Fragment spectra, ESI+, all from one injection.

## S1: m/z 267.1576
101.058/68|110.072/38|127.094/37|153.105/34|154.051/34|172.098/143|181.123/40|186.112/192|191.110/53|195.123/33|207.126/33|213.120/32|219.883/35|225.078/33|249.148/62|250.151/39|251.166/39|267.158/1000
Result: Tentative composition C15H23O4+. The call may need more than this one scan. Observed at 9.1 min.

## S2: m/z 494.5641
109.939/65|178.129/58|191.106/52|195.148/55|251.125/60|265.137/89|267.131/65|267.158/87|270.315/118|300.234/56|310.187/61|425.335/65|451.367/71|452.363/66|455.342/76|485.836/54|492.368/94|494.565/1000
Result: Tentative composition C34H72N+. This scan alone may not settle the call. Observed at 9.2 min.

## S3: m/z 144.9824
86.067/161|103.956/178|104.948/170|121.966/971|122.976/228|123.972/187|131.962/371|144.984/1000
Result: Likely inorganic or metal-containing ion. Observed at 9.1 min.

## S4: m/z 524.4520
89.060/114|97.100/45|127.150/53|133.086/180|177.112/169|221.142/34|283.174/166 [C12H27O7+]|284.178/34|313.311/83|357.340/36|507.425/1000 [C28H59O7+ loss of NH3]|508.428/372|509.428/51|522.601/105|524.451/626 [C28H62NO7+ (precursor)]
Result: [M+NH4]+ of C28H58O7; a weak lead is CCCCCCCCCCCCCCCCOCCOCCOCCOCCOCCOCCO or something close to it. Observed at 8.3 min.
Candidates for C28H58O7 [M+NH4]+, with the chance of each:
CCCCCCCCCCCCCCCCOCCOCCOCCOCCOCCOCCO 51%
something else 49%

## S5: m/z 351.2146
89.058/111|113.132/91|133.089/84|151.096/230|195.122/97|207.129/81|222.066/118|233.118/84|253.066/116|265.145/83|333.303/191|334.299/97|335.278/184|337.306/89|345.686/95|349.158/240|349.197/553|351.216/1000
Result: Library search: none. Formula: undetermined. By mass alone: 113.132 C8H17+. Observed at 9.1 min.

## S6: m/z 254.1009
87.044/114 [C4H7O2+]|108.093/56|126.108/49|141.095/55|149.129/52|153.130/45|157.076/49|157.106/57|172.098/1000 [C8H14NO3+ loss of C2H3NaO2]|173.099/193|177.114/40|186.115/42|193.123/44|194.077/94|195.134/44|209.068/55|224.113/51|254.100/902 [C10H17NNaO5+ (precursor)]
Result: Likely formula C10H17NO5 ([M+Na]+, ion C10H17NNaO5+). This scan alone may not settle the call. Observed at 9.0 min.
Candidates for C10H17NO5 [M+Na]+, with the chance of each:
2-[acetyl(2-acetyloxyethyl)amino]ethyl acetate, CC(=O)OCCN(CCOC(C)=O)C(C)=O 25%
CC(=O)OC1CN2CCC(O)C2C(O)C1O 5%
(2-acetamido-3-acetyloxy-2-methylpropyl) acetate, CC(=O)NC(C)(COC(C)=O)COC(C)=O 3%
something else 67%

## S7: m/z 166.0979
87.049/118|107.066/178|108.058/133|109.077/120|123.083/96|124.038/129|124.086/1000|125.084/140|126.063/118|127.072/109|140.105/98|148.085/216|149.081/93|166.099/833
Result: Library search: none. Formula candidates: C8H12N3O+ (26% of fragment height). Losses from the precursor: C2H2O to 124.086. Observed at 9.2 min.

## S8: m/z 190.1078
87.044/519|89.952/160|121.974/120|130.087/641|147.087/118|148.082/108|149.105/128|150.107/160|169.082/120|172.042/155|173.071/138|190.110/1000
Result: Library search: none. Formula candidates: C8H16NO4+ (39% of fragment height). Losses from the precursor: C2H4O2 to 130.087. By mass alone: 130.087 C6H12NO2+, 87.044 C4H7O2+. Observed at 9.1 min.

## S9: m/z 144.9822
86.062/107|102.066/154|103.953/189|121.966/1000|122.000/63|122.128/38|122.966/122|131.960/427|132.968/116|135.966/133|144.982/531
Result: Probably not a sample metabolite as such: iron adduct ion, FeC3H7NO2+. Observed at 9.1 min.

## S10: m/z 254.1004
85.102/56 [C6H13+]|87.046/103|88.074/45|101.058/60|112.074/61 [C4H11NNaO+]|119.084/48|142.098/49|158.084/48|172.058/87 [C5H11NNaO4+ loss of C5H6O]|172.097/1000 [C8H14NO3+ loss of C2H3NaO2]|173.102/62|174.098/54|182.096/66|186.110/60|194.080/50 [C10H12NO3+ loss of H5NaO2]|201.133/54|224.080/64|254.100/845 [C10H17NNaO5+ (precursor)]
Result: Likely formula C10H17NO5 ([M+Na]+, ion C10H17NNaO5+). This scan alone may not settle the call. Observed at 9.0 min.
Candidates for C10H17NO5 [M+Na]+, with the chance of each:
2-[acetyl(2-acetyloxyethyl)amino]ethyl acetate, CC(=O)OCCN(CCOC(C)=O)C(C)=O 28%
CC(=O)OC1CN2CCC(O)C2C(O)C1O 5%
(2-acetamido-3-acetyloxy-2-methylpropyl) acetate, CC(=O)NC(C)(COC(C)=O)COC(C)=O 4%
CC(=O)OC1CCN2CC(O)C(O)C(O)C12 3%
something else 60%

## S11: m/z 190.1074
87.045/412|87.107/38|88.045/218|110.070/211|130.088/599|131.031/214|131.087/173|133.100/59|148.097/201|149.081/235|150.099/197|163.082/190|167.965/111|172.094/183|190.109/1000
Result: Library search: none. Formula: undetermined. Losses from the precursor: C2H2O to 148.097. By mass alone: 148.097 C6H14NO3+, 133.100 C10H13+, 87.045 C4H7O2+. Observed at 9.1 min.

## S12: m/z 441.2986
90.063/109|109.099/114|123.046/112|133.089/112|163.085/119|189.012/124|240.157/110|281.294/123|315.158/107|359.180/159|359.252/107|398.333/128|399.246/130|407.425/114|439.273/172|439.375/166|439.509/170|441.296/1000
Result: Tentative composition C26H42NaO4+. Much of the strong signal is not assigned to this ion. Observed at 9.1 min.

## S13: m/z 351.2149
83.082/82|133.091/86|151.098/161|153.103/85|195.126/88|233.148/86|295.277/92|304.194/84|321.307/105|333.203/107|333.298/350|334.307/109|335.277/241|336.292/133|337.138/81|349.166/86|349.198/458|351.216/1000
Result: Tentative composition C18H32NaO5+. The call may need more than this one scan. Observed at 9.2 min.

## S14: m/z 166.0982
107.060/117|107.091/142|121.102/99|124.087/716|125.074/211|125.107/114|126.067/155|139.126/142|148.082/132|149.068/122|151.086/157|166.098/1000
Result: Ion formula C8H12N3O+; adduct and structure open. This scan alone may not settle the call. Observed at 9.2 min.

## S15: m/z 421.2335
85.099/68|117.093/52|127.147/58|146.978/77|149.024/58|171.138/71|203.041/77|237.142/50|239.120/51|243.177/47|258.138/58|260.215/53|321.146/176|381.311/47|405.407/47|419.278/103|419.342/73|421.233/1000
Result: Tentative composition C18H39NaO7P+. This scan alone may not settle the call. Observed at 9.2 min.

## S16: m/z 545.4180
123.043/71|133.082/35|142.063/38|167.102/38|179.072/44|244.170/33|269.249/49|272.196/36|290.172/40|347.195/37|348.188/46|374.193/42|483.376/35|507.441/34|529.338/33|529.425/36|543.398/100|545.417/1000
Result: Tentative composition C32H58NaO5+. The call may need more than this one scan. Observed at 9.1 min.

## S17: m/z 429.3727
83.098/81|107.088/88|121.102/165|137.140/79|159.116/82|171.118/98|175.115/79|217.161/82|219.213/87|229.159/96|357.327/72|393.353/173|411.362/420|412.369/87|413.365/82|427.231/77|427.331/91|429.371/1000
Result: Ion formula C29H49O2+; adduct and structure open. Observed at 9.2 min.

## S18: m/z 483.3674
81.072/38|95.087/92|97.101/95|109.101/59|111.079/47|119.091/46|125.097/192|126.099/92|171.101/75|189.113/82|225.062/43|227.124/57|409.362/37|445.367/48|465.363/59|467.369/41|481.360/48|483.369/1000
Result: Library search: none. Formula: undetermined. By mass alone: 109.101 C8H13+, 97.101 C7H13+. Observed at 8.2 min.

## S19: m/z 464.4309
89.060/102|133.086/93|177.112/36|195.123/138 [C8H19O5+]|196.123/41|447.405/1000 [C26H55O5+ loss of NH3]|448.409/222|449.412/57|464.427/44 [C26H58NO5+ (precursor)]
Result: [M+NH4]+ of C26H54O5; a weak lead is 2-[2-[2-(2-octadecoxyethoxy)ethoxy]ethoxy]ethanol, CCCCCCCCCCCCCCCCCCOCCOCCOCCOCCO or something close to it. Observed at 8.9 min.
Candidates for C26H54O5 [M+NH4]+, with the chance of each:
2-[2-[2-(2-octadecoxyethoxy)ethoxy]ethoxy]ethanol, CCCCCCCCCCCCCCCCCCOCCOCCOCCOCCO 54%
something else 46%

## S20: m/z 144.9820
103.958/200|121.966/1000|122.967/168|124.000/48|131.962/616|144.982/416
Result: Likely inorganic or metal-containing ion. Observed at 9.1 min.

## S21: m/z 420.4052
89.061/131|133.088/64|151.097/429 [C6H15O4+]|161.093/69|171.119/62|173.132/84|175.152/79|184.216/116|193.164/80|197.127/70|217.157/252|219.173/63|311.239/64|321.143/126|359.708/67|403.379/1000 [C24H51O4+ loss of NH3]|404.379/245|418.281/115
Result: Likely formula C24H50O4 ([M+NH4]+, ion C24H54NO4+). Observed at 9.0 min.
Candidates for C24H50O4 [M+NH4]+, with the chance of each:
2-[2-(2-octadecoxyethoxy)ethoxy]ethanol, CCCCCCCCCCCCCCCCCCOCCOCCOCCO 38%
something else 62%

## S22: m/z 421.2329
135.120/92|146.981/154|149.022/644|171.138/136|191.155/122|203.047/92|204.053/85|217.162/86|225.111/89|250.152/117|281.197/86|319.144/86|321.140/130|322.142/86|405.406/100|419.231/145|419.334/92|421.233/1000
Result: Tentative composition C18H39NaO7P+. This scan alone may not settle the call. Observed at 9.2 min.

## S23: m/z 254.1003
87.044/96 [C4H7O2+]|88.043/51|101.058/48|155.104/65 [C7H16NaO2+ loss of C3HNO3]|172.098/936 [C8H14NO3+ loss of C2H3NaO2]|172.133/61|172.998/43|173.103/172|174.100/49|186.121/68|194.079/54 [C8H13NNaO3+ loss of C2H4O2]|198.075/47 [C7H13NNaO4+ loss of C3H4O]|219.149/44|227.131/45|237.221/107|238.226/47|239.148/59|254.101/1000 [C10H17NNaO5+ (precursor)]
Result: Likely formula C10H17NO5 ([M+Na]+, ion C10H17NNaO5+). Likely class: Carboxylic acids and derivatives. This scan alone may not settle the call. Observed at 9.0 min.
Candidates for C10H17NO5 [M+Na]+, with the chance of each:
2-[acetyl(2-acetyloxyethyl)amino]ethyl acetate, CC(=O)OCCN(CCOC(C)=O)C(C)=O 28%
CC(=O)OC1CN2CCC(O)C2C(O)C1O 5%
(2-acetamido-3-acetyloxy-2-methylpropyl) acetate, CC(=O)NC(C)(COC(C)=O)COC(C)=O 4%
CC(=O)OC1CCN2CC(O)C(O)C(O)C12 3%
something else 60%

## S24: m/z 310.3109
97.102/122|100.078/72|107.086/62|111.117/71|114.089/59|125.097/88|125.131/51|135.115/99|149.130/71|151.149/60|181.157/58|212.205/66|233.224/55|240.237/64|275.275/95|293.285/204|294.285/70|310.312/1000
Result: Probably FA 20:1 amide, C20H39NO, as [M+H]+. Observed at 8.2 min.

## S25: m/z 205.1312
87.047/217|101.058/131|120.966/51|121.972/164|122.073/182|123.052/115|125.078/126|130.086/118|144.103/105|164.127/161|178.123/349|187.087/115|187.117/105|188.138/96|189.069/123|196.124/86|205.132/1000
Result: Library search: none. Formula: undetermined. By mass alone: 164.127 C7H18NO3+, 144.103 C7H14NO2+. Observed at 9.2 min.

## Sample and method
Listed for the study as a whole: Homo sapiens, environmental samples
Instrument: maXis
Preparation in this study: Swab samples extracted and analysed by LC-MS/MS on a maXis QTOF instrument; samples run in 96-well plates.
Material: house wall surface
Title: Amazon skin and environmental samples
Keywords: Amazon, skin, environment
Accession: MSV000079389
